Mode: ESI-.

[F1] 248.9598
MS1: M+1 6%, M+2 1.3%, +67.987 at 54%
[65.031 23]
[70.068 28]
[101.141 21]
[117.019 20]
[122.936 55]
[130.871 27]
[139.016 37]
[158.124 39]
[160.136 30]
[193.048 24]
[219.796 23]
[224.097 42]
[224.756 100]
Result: No confident match or formula. Eluted at 12.2 min. CE 15.

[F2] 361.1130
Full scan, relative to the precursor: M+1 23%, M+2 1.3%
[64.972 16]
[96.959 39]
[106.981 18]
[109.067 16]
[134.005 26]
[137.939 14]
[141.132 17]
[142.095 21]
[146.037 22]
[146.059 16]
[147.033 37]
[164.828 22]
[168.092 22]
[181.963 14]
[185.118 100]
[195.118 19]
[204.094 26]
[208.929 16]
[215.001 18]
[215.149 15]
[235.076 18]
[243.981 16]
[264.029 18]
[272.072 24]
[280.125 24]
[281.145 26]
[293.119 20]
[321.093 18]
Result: Mass differences fit HPO3 to 281.145. Eluted at 2.7 min. CE 15.

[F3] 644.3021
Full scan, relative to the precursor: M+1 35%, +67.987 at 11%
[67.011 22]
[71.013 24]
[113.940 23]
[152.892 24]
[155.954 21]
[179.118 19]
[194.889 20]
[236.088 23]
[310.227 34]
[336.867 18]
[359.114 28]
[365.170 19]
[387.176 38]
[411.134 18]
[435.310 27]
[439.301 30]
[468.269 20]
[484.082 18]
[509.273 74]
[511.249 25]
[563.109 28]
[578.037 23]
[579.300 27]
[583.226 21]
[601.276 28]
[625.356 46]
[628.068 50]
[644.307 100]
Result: Mass differences fit C6H8O6 to 468.269. Eluted at 6.8 min. CE 15.

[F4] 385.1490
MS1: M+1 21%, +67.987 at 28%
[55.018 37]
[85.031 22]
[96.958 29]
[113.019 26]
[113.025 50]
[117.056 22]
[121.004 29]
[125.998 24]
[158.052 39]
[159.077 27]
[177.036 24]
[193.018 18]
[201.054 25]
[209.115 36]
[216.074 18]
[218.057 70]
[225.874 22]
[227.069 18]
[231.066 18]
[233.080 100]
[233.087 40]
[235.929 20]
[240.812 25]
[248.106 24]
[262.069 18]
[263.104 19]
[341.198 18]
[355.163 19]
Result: Mass differences fit C6H8O6 to 209.115. Eluted at 4.2 min. CE 15.

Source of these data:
Mass spectrometer: Waters SYNAPT G2-S
